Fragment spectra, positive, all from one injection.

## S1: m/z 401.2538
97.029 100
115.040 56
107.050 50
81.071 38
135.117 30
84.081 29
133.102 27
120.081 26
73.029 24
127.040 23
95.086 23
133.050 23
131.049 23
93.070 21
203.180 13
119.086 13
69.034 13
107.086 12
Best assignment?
Small ions: 135.117 C10H15+, 133.102 C10H13+, 131.049 C9H7O+, 127.040 C6H7O3+, 120.081 C8H10N+, 119.086 C9H11+, 115.040 C5H7O3+, 107.086 C8H11+, 107.050 C7H7O+, 97.029 C5H5O2+, 95.086 C7H11+, 93.070 C7H9+, 84.081 C5H10N+, 81.071 C6H9+, 73.029 C3H5O2+, 69.034 C4H5O+. Often a marker: 120.081 (phenylalanine immonium), 84.081 (lysine or pipecolate immonium); isomers are possible. Elutes at 10.6 min.

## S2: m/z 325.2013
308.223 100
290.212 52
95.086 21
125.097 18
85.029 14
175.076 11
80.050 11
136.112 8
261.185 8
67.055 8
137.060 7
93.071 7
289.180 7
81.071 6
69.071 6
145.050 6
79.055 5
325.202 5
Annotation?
Ion formula C18H29O5+; adduct and structure open. This scan alone may not settle the call. Much of the strong signal is not assigned to this ion. Elutes at 10.6 min.

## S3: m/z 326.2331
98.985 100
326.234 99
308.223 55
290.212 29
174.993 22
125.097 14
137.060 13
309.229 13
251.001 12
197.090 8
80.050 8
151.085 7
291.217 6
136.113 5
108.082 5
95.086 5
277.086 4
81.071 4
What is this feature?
C18H32NO4+; most likely C18H31NO4 as [M+H]+. No structure assigned. Elutes at 10.6 min.

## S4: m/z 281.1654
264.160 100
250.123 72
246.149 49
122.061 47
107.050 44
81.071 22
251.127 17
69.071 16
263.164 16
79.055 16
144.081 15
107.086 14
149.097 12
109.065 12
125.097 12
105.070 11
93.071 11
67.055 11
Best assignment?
Neutral losses: CH5N to 250.123. Small ions: 149.097 C10H13O+, 144.081 C10H10N+, 125.097 C8H13O+, 122.061 C7H8NO+, 109.065 C7H9O+, 107.086 C8H11+, 107.050 C7H7O+, 105.070 C8H9+, 93.071 C7H9+, 81.071 C6H9+, 79.055 C6H7+, 67.055 C5H7+. Elutes at 10.6 min.

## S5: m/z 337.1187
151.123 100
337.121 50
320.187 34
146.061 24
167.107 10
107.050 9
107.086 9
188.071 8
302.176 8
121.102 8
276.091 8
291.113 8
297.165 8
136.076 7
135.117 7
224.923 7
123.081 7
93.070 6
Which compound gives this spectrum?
Best ion formula, uncertain: C19H17N2O4+. Elutes at 10.5 min.

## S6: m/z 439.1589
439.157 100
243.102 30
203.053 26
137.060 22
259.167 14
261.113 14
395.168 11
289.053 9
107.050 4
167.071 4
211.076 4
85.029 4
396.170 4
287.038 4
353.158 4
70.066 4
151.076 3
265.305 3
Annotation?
Small ions: 107.050 C7H7O+, 85.029 C4H5O2+, 70.066 C4H8N+. Elutes at 10.5 min.

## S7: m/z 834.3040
107.050 100 C7H7O+
163.061 41 C6H11O5+
325.114 34 C12H21O10+
85.029 28 C4H5O2+
145.050 15 C6H9O4+
127.040 12 C6H7O3+
108.053 7
326.117 5
91.040 4 C3H7O3+
What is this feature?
Best ion formula, uncertain: C36H52NO21+. Elutes at 10.6 min.

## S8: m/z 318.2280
255.159 100
301.118 84
121.102 74 C9H13+
95.086 66 C7H11+
81.071 45 C6H9+
137.060 43 C8H9O2+
79.055 42 C6H7+
202.063 40
107.050 38 C7H7O+
119.086 38 C9H11+
93.070 35 C7H9+
107.086 34 C8H11+
231.066 33
67.055 33 C5H7+
86.097 32 C5H12N+
273.169 31
71.050 31 C4H7O+
109.102 30 C8H13+
Identity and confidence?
Best ion formula, uncertain: C16H32NO5+. Elutes at 10.6 min.

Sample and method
Source: Cyrtopodium glutiniferum
Acquired on: Q Exactive Plus
Study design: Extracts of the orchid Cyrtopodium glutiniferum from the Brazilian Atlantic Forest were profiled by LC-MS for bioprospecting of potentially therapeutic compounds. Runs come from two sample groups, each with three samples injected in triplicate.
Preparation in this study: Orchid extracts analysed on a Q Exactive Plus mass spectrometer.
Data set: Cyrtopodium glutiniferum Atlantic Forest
